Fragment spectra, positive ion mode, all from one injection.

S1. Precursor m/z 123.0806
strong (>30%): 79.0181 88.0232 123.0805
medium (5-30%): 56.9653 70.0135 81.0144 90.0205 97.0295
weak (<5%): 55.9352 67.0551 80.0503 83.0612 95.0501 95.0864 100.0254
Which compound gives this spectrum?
C8H11O+; most likely C8H10O as [M+H]+. No structure assigned. Elutes at 2.1 min.

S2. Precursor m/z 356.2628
strong (>30%): 89.0597 [C4H9O2+] 103.0755 [C5H11O2+] 133.0863 [C6H13O3+] 311.2065 [C14H31O7+ loss of C2H7N]
medium (5-30%): 59.0500 [C3H7O+] 87.0445 [C4H7O2+] 147.1036 177.1144 191.1299 312.2142 341.2217
weak (<5%): 73.8983 91.9275
Annotation?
Best ion formula, uncertain: C16H38NO7+. Class: Organooxygen compounds. Estimated probability 0.70. Elutes at 2.2 min.

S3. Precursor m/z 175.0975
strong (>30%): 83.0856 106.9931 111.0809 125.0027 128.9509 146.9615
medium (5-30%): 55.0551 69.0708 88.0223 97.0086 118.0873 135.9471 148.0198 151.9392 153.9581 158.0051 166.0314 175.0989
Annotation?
Neutral losses: CH2O2 + H2O to 111.0809. Fragments with one fitting formula: 118.0873 C5H12NO2+, 111.0809 C7H11O+, 83.0856 C6H11+, 69.0708 C5H9+, 55.0551 C4H7+. Elutes at 2.4 min.

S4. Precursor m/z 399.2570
strong (>30%): 89.0598 [C4H9O2+] 133.0861 [C6H13O3+]
medium (5-30%): 59.0501 [C3H7O+] 71.0864 [C5H11+] 85.1017 [C6H13+] 87.0446 [C4H7O2+] 103.0764 [C5H11O2+] 129.0556 [C6H9O3+] 147.0672 177.1139
weak (<5%): 57.0705 [C4H9+] 62.0329 73.0655 90.0639 90.8990 101.0608 [C5H9O2+] 111.0451 [C6H7O2+] 215.8454
What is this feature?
Best ion formula, uncertain: C18H39O9+. Estimated probability 0.54. Elutes at 2.5 min.
Possible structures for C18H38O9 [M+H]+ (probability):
CC(O)COC(C)COCCOCCOCCOCCOCCOCCO (in silico) (0.06)
COCCOCCOCCOCCOCCOCCOCCOCCOC (0.06)
something else (0.88)

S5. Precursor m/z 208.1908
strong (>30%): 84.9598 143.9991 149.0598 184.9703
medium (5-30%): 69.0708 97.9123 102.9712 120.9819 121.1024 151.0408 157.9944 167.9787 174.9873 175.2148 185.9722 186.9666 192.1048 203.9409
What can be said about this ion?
Best ion formula, uncertain: C10H26NO3+. This spectrum alone may not be enough to confirm it. Some main peaks are unassigned, so the spectrum may be mixed. Elutes at 2.6 min.

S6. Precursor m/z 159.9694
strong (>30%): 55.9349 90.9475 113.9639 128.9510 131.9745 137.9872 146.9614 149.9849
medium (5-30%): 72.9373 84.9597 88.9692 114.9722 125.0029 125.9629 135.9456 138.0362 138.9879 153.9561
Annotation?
Likely inorganic or metal-containing ion. Estimated probability 0.80. Elutes at 2.8 min.

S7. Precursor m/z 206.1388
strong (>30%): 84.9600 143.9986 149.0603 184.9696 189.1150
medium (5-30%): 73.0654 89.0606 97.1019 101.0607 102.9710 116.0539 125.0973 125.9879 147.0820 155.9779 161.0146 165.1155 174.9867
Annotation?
C9H20NO4+; most likely C9H16O4 as [M+NH4]+. No structure assigned. Some main peaks are unassigned, so the spectrum may be mixed. Elutes at 2.9 min.

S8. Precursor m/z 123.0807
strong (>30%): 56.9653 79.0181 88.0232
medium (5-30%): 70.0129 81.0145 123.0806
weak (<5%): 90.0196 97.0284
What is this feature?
C8H11O+; most likely C8H10O as [M+H]+. No structure assigned. Some main peaks are unassigned, so the spectrum may be mixed. Elutes at 2.9 min.

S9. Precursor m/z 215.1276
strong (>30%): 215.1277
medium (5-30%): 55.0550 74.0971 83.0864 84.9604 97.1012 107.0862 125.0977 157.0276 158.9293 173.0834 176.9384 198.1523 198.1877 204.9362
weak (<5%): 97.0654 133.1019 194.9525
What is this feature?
Best ion formula, uncertain: C11H19O4+. This ion alone may not settle the call. Elutes at 2.9 min.

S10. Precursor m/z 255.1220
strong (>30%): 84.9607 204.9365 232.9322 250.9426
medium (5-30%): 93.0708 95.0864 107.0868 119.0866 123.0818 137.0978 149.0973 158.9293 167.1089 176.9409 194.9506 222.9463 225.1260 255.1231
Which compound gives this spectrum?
Likely inorganic or metal-containing ion. Estimated probability 0.80. Elutes at 3.0 min.

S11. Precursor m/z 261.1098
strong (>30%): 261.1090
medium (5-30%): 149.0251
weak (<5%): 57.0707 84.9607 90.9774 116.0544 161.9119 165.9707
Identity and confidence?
Best ion formula, uncertain: C13H18NaO4+. This ion alone may not settle the call. Elutes at 3.7 min.

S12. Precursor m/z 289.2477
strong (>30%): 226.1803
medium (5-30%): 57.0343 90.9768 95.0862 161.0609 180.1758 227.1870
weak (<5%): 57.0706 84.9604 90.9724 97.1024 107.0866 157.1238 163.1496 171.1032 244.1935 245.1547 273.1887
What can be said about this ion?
Tentative formulas, best first: C15H33N2O3+ (score 0.34, explains 54%). Fragments with one fitting formula: 57.0343 C3H5O+. Elutes at 3.8 min.

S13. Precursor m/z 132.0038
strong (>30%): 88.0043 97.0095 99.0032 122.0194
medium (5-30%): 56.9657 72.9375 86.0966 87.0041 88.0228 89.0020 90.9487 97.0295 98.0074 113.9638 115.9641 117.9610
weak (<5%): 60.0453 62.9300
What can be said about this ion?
No annotation. Elutes at 4.2 min.

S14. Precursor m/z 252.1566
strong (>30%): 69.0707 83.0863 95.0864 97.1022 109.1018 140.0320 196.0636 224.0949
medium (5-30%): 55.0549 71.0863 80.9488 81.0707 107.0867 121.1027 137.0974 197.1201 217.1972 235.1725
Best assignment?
Fragments with one fitting formula: 109.1018 C8H13+, 97.1022 C7H13+, 95.0864 C7H11+, 83.0863 C6H11+, 81.0707 C6H9+, 71.0863 C5H11+, 69.0707 C5H9+, 55.0549 C4H7+. Elutes at 4.5 min.

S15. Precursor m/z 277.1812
strong (>30%): 235.1691 [C15H23O2+ loss of C2H2O] 277.1794 [C17H25O3+ (precursor)]
medium (5-30%): 57.0703 [C4H9+] 81.0708 [C6H9+] 91.0542 [C7H7+] 93.0707 [C7H9+] 95.0865 [C7H11+] 105.0700 [C8H9+] 117.0700 [C9H9+] 135.1181 [C10H15+] 149.0236 [C8H5O3+] 179.1069 [C11H15O2+ loss of C6H10O] 191.0881 233.1324 236.1730
weak (<5%): 67.0548 121.1020 155.0868
What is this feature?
C17H25O3+; most likely C17H24O3 as [M+H]+. No structure assigned. Estimated probability 0.85. Elutes at 4.6 min.
Possible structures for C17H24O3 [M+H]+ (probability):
(2,6-ditert-butyl-4-formylphenyl) acetate, CC(=O)Oc1c(C(C)(C)C)cc(C=O)cc1C(C)(C)C (0.17)
(2,4-ditert-butyl-6-formylphenyl) acetate, CC(=O)Oc1c(C=O)cc(C(C)(C)C)cc1C(C)(C)C (0.03)
something else (0.80)

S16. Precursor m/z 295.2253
strong (>30%): 133.0649 [C9H9O+] 232.9282
medium (5-30%): 57.0707 [C4H9+] 67.0549 [C5H7+] 79.0549 [C6H7+] 81.0702 [C6H9+] 83.0864 [C6H11+] 93.0709 [C7H9+] 95.0865 [C7H11+] 107.0868 [C8H11+] 109.1024 [C8H13+] 119.0866 [C9H11+] 121.1029 135.1186 147.1189 149.1340 250.9423 277.2203
What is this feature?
C18H31O3+; most likely C18H30O3 as [M+H]+. No structure assigned. Estimated probability 0.85. Elutes at 4.7 min.

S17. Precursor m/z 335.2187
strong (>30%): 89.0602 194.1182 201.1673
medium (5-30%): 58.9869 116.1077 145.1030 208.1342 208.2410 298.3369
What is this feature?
Fragments with one fitting formula: 116.1077 C6H14NO+, 89.0602 C4H9O2+. Elutes at 4.8 min.

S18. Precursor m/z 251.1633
strong (>30%): 57.0704 [C4H9+] 195.1020 [C11H15O3+ loss of C4H8] 251.1639 [C15H23O3+ (precursor)]
medium (5-30%): 81.0708 [C6H9+] 83.0862 [C6H11+] 95.0866 [C7H11+] 109.1025 139.0410 196.1077
weak (<5%): 55.0550 [C4H7+] 59.0499 [C3H7O+] 69.0707 [C5H9+] 79.0549 93.0708 121.1024 [C9H13+] 135.1190 141.0928 215.1819
Which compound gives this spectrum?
[M+H]+ of C15H22O3; best candidate, uncertain: 3,5-Di-Tert-Butyl-4-Hydroxybenzoic Acid, CC(C)(C)c1cc(C(=O)O)cc(C(C)(C)C)c1O. Class: Benzene and substituted derivatives. Estimated probability 0.68. Elutes at 5.0 min.
Possible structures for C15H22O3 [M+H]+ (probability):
3,5-Di-Tert-Butyl-4-Hydroxybenzoic Acid, CC(C)(C)c1cc(C(=O)O)cc(C(C)(C)C)c1O (0.68)
something else (0.32)

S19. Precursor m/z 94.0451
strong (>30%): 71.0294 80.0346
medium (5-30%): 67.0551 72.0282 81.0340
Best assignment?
Not annotated. Elutes at 5.0 min.

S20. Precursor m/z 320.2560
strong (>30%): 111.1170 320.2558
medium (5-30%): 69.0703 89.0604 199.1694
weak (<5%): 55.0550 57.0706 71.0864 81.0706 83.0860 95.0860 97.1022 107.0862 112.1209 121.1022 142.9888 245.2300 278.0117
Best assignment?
Fragments with one fitting formula: 111.1170 C8H15+, 107.0862 C8H11+, 95.0860 C7H11+, 89.0604 C4H9O2+, 69.0703 C5H9+, 57.0706 C4H9+. Elutes at 5.1 min.

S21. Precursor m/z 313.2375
strong (>30%): 57.0703 [C4H9+] 67.0546 [C5H7+] 81.0701 [C6H9+] 95.0855 [C7H11+] 109.1013 [C8H13+] 255.2311 [C16H31O2+ loss of C2H2O2] 277.2159 [C18H29O2+ loss of 2 H2O] 279.2309 295.2260 [C18H31O3+ loss of H2O] 296.2940 313.2394 [C18H33O4+ (precursor)]
medium (5-30%): 71.0859 [C5H11+] 83.0857 [C6H11+] 93.0698 [C7H9+] 121.1014 [C9H13+] 127.1118 [C8H15O+] 141.1278 [C9H17O+] 187.1148
What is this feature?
The ion is C18H33O4+. Estimated probability 1.00. Elutes at 5.1 min.

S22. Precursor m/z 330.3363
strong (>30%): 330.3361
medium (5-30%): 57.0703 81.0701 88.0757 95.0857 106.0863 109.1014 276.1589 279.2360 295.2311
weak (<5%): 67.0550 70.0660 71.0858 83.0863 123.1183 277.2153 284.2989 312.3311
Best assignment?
Best ion formula, uncertain: C20H44NO2+. Elutes at 5.2 min.

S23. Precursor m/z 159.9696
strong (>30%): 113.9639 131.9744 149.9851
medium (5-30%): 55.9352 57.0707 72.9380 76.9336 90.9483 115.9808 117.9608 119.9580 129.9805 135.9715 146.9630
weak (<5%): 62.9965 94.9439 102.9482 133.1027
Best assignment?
Likely inorganic or metal-containing ion. Estimated probability 0.80. Elutes at 5.2 min.

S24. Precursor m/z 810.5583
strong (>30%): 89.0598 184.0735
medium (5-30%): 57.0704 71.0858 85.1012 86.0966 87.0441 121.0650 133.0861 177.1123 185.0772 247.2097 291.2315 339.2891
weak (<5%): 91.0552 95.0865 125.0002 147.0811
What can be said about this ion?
Fragments with one fitting formula: 89.0598 C4H9O2+, 87.0441 C4H7O2+, 86.0966 C5H12N+, 85.1012 C6H13+, 71.0858 C5H11+, 57.0704 C4H9+. Elutes at 5.4 min.

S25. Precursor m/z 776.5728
strong (>30%): 89.0597 [C4H9O2+] 133.0862 [C6H13O3+]
medium (5-30%): 57.0704 [C4H9+] 67.0546 [C5H7+] 71.0858 [C5H11+] 73.0652 [C4H9O+] 79.0545 [C6H7+] 81.0700 [C6H9+] 85.1012 [C6H13+] 87.0441 [C4H7O2+] 91.0552 [C7H7+] 93.0709 [C7H9+] 117.0925 177.1122 [C8H17O4+] 184.0735 [C9H12O4+•] 385.2742 [C25H37O3+] 387.2886 [C25H39O3+] 392.2926
Annotation?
C38H82NO14+; most likely C38H78O14 as [M+NH4]+. No structure assigned. Class: Organooxygen compounds. Estimated probability 0.88. Elutes at 5.5 min.
Possible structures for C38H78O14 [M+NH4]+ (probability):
CCCCCCCCCCCCOCCOCCOCCOCCOCCOCCOCCOCCOCCOCCOCCOCCOCCO (0.47)
something else (0.53)

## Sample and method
Sample origin: Mus musculus
Mass spectrometer: Q-Exactive
Preparation in this study: Small molecules extracted from frozen mesenteric lymph nodes; analysed on a Q-Exactive mass spectrometer.
Medium: high-fat diet
Material: mesenteric lymph node
Genotype: LDLR knockout
Title: Mouse Mesenteric Lymph Node Metabolites
Keywords: Mouse, Lymph Node
